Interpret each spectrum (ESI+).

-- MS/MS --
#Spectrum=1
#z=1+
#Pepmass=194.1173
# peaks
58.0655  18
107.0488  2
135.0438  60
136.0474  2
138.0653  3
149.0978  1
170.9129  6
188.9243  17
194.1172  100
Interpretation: Neutral losses: C3H9N to 135.0438. [M]+ of C11H16NO2; a weak lead is (4-carboxyphenyl)methyl-trimethylazanium, C[N+](C)(C)Cc1ccc(C(=O)O)cc1 or something close to it. Class: Benzene and substituted derivatives. Retention time: 95 s.
Possible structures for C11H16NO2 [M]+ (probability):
- (4-carboxyphenyl)methyl-trimethylazanium, C[N+](C)(C)Cc1ccc(C(=O)O)cc1, p=39%
- (3-carboxyphenyl)methyl-trimethylazanium, C[N+](C)(C)Cc1cccc(C(=O)O)c1, p=3%
- not listed, p=58%

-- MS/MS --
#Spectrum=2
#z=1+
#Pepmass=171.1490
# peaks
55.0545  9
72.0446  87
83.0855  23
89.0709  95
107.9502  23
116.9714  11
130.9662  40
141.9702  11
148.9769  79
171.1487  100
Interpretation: Assigned ions: 89.0709 C3H9N2O+, 83.0855 C6H11+, 72.0446 C3H6NO+, 55.0545 C4H7+. Tentatively 3-Cyclohexyl-1,1-dimethylurea, CN(C)C(=O)NC1CCCCC1 (C9H18N2O, [M+H]+). Retention time: 96 s.
Possible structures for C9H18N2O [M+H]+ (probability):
- 3-Cyclohexyl-1,1-dimethylurea, CN(C)C(=O)NC1CCCCC1, p=59%
- not listed, p=41%

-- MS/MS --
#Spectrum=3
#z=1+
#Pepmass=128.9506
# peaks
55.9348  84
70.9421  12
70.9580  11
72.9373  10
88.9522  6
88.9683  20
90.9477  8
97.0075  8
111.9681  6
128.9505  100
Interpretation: Likely inorganic or metal-containing ion. Retention time: 96 s.

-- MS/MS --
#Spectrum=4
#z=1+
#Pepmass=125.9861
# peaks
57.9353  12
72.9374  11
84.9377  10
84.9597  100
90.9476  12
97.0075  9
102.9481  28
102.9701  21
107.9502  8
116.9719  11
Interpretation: Likely inorganic or metal-containing ion. Retention time: 97 s.

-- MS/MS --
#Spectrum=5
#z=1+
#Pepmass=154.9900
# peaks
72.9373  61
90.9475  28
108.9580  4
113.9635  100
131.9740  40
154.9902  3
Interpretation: Likely inorganic or metal-containing ion. Retention time: 104 s.

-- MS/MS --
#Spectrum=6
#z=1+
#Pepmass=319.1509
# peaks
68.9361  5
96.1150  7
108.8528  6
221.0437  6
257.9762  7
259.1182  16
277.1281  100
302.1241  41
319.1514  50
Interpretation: Neutral losses: NH3 to 302.1241. Fragment formulas: 302.1241 C14H16N5O3+, 277.1281 C13H17N4O3+, 259.1182 C13H15N4O2+. Ion formula probably C14H19N6O3+. Retention time: 113 s.

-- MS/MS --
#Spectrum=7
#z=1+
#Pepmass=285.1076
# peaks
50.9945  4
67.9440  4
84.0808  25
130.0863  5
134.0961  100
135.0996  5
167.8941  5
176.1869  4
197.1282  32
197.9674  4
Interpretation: Formula candidates: C12H17N2O6+ (65% of fragment height). The first would be C12H16N2O6 as [M+H]+. If C12H17N2O6+: peaks explained: 197.1282 C10H17N2O2+, 134.0961 C9H12N+, 130.0863 C6H12NO2+, 84.0808 C5H10N+. Retention time: 114 s.

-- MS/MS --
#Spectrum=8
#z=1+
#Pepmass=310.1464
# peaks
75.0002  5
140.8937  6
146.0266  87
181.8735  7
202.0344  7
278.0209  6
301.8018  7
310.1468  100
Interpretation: Ion formula probably C16H24NO3S+. This scan alone may not settle the call. Retention time: 117 s.

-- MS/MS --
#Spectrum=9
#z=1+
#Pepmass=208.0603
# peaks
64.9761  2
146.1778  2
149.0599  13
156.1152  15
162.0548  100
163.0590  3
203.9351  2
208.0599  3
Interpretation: Neutral losses: CH2O2 to 162.0548. Assigned ions: 162.0548 C9H8NO2+, 149.0599 C9H9O2+. Ion C10H10NO4+, likely [M+H]+ of C10H9NO4; structure open. Retention time: 119 s.

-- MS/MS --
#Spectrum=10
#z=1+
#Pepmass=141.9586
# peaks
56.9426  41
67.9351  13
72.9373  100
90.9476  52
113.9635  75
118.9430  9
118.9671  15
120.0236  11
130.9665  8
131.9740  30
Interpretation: Likely inorganic or metal-containing ion. Retention time: 125 s.

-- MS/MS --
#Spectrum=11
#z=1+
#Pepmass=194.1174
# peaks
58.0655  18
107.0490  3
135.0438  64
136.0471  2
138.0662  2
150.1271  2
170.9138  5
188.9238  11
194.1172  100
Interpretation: Neutral losses: C3H9N to 135.0438. Assigned ions: 135.0438 C8H7O2+, 58.0655 C3H8N+. [M]+ of C11H16NO2; a weak lead is (4-carboxyphenyl)methyl-trimethylazanium, C[N+](C)(C)Cc1ccc(C(=O)O)cc1 or something close to it. Class: Benzene and substituted derivatives. Retention time: 126 s.
Possible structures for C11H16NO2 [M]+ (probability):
- (4-carboxyphenyl)methyl-trimethylazanium, C[N+](C)(C)Cc1ccc(C(=O)O)cc1, p=39%
- (3-carboxyphenyl)methyl-trimethylazanium, C[N+](C)(C)Cc1cccc(C(=O)O)c1, p=3%
- not listed, p=58%

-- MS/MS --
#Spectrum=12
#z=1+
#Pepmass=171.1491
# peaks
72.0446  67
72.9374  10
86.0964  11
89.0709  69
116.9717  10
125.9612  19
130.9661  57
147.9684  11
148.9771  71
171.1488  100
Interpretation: Fragments: 89.0709 C3H9N2O+, 72.0446 C3H6NO+. Ion formula probably C9H19N2O+. Retention time: 126 s.

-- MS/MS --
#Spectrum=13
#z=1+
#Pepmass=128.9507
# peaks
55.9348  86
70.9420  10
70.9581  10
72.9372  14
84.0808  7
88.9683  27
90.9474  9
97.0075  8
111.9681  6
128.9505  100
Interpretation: Likely inorganic or metal-containing ion. Retention time: 127 s.

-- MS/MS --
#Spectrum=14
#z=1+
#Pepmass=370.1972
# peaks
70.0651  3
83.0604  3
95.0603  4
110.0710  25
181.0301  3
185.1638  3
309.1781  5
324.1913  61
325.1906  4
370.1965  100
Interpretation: Neutral losses: CH2O2 to 324.1913. Fragment formulas: 324.1913 C16H26N3O4+, 185.1638 C10H21N2O+, 110.0710 C5H8N3+, 95.0603 C5H7N2+. Ion C17H28N3O6+, likely [M+H]+ of C17H27N3O6; structure open. Class: Carboxylic acids and derivatives. Retention time: 128 s.
Possible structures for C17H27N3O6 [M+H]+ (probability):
- O=C(O)CCCCCCCCC(O)C(=O)NC(Cc1cnc[nH]1)C(=O)O (in silico), p=9%
- O=C(O)CCCCCCCC(O)CC(=O)NC(Cc1cnc[nH]1)C(=O)O (in silico), p=5%
- not listed, p=86%

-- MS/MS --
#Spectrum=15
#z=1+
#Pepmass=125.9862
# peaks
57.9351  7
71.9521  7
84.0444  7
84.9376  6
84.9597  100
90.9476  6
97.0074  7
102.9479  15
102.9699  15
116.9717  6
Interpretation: Likely inorganic or metal-containing ion. Retention time: 129 s.

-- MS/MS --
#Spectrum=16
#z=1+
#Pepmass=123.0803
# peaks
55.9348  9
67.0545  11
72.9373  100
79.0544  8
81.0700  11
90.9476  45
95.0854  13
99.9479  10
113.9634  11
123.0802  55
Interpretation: Neutral losses: CO to 95.0854, C2H2O to 81.0700. Main product ions: 95.0854 C7H11+, 67.0545 C5H7+. Ion C8H11O+, likely [M+H]+ of C8H10O; structure open. Much of the strong signal is not assigned to this ion. Retention time: 129 s.

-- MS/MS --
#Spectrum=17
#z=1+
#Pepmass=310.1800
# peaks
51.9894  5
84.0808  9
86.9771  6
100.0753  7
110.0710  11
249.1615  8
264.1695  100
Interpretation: By mass alone: 110.0710 C5H8N3+, 84.0808 C5H10N+. Retention time: 133 s.

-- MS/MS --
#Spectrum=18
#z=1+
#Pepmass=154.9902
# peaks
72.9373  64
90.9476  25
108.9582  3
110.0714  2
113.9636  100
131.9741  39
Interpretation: Likely inorganic or metal-containing ion. Retention time: 135 s.

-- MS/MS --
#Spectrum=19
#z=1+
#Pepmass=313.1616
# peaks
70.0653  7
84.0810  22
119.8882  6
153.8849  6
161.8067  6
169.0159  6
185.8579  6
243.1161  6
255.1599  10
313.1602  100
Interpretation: By mass alone: 84.0810 C5H10N+, 70.0653 C4H8N+. Retention time: 135 s.

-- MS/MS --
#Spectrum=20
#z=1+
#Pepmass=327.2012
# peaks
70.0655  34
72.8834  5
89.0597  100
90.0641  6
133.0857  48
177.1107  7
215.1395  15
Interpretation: By mass alone: 133.0857 C6H13O3+, 89.0597 C4H9O2+, 70.0655 C4H8N+. Retention time: 136 s.

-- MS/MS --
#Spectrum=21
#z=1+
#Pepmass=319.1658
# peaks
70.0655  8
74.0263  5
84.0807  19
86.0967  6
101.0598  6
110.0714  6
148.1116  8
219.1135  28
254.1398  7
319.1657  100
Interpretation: Ion formula probably C17H23N2O4+. This scan alone may not settle the call. Retention time: 136 s.

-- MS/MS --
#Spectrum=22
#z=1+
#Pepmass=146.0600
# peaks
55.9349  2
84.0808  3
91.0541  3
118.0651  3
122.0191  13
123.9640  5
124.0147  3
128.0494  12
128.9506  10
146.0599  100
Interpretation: Neutral losses: H2O to 128.0494, CO to 118.0651. Fragment formulas: 128.0494 C9H6N+, 118.0651 C8H8N+, 91.0541 C7H7+. The ion is C9H8NO+. Retention time: 137 s.

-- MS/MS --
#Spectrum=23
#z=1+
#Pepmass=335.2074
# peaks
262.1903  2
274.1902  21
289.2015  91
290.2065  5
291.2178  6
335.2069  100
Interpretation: Neutral losses: CH2O2 to 289.2015. Formula candidates: C17H27N4O3+ (80% of fragment height). The first would be C17H26N4O3 as [M+H]+. If C17H27N4O3+: main product ions: 291.2178 C16H27N4O+, 289.2015 C16H25N4O+, 274.1902 C16H24N3O+. Retention time: 139 s.

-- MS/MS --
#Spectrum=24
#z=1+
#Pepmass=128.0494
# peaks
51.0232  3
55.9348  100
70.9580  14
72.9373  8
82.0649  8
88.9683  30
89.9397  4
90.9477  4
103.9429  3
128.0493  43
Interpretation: The ion is C9H6N+. Another ion of the same compound would help confirm this. Much of the strong signal is not assigned to this ion. Retention time: 139 s.

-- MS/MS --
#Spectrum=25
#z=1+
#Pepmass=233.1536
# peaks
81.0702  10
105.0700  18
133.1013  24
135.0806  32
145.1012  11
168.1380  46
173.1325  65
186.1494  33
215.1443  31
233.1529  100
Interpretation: Neutral losses: H2O to 215.1443, C2H4O2 to 173.1325. By mass alone: 173.1325 C13H17+, 145.1012 C11H13+, 135.0806 C9H11O+, 133.1013 C10H13+, 105.0700 C8H9+. Retention time: 141 s.

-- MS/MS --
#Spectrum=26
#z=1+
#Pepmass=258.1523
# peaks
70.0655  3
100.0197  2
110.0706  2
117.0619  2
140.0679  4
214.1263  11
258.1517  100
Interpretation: By mass alone: 70.0655 C4H8N+. Retention time: 142 s.

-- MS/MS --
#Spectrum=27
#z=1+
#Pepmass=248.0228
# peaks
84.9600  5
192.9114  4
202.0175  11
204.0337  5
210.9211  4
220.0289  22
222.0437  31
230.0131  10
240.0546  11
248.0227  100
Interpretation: Likely metal adduct ion. Retention time: 144 s.

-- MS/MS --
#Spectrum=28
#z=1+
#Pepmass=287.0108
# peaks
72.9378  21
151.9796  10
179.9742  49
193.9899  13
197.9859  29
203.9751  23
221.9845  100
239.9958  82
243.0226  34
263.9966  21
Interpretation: Likely iron adduct ion: FeC12H11N2O3+. Retention time: 144 s.

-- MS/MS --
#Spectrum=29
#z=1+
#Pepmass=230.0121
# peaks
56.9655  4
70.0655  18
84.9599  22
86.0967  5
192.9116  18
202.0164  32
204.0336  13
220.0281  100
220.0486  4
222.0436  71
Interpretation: Neutral losses: CO to 202.0164. Retention time: 144 s.

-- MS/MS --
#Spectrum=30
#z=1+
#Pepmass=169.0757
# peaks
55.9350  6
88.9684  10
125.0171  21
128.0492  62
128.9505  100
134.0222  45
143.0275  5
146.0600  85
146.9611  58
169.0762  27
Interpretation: Likely calcium adduct ion: CaC5H13N4+. Retention time: 144 s.

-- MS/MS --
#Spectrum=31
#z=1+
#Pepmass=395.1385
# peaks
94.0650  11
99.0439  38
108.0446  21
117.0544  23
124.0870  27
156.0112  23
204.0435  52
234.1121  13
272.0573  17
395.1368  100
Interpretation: Ion C17H23N4O5S+, likely [M+H]+ of C17H22N4O5S; structure open. Class: Benzene and substituted derivatives. This scan alone may not settle the call. Retention time: 147 s.

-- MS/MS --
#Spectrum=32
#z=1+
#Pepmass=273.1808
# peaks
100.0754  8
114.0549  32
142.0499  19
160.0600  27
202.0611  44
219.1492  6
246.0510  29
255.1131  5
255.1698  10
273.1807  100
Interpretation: Neutral losses: H2O to 255.1698, 3 H2O to 219.1492. Ion formula probably C13H25N2O4+. This scan alone may not settle the call. Retention time: 147 s.

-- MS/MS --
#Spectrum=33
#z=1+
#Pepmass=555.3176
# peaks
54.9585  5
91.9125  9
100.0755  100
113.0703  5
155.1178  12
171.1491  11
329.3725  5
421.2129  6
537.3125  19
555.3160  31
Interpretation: Ion formula probably C30H43N4O6+. This scan alone may not settle the call. Retention time: 148 s.

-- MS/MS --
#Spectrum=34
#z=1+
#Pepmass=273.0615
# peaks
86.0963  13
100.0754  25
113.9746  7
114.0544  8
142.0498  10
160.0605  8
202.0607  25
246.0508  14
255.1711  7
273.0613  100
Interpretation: Neutral losses: HCN to 246.0508. Ion formula probably C12H9N4O4+. Retention time: 149 s.

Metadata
Organism or sample type: Mus musculus
MS platform: Q Exactive
Study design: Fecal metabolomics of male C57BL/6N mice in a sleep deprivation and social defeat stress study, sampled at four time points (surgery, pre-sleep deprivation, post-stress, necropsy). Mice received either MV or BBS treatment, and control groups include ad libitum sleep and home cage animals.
Sleep: sleep deprivation
Latitude and longitude as deposited: 42.06 N, 87.67 W
Strain: C57BL/6N
Treatment: BBS (control)
Method: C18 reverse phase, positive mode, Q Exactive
Material: stool
Time: necropsy
Extract: methanol-water (1:1)
Project: ONR Primary - Stool
Keywords: sleep, GNPS, ONR, Stool, Metabolomics
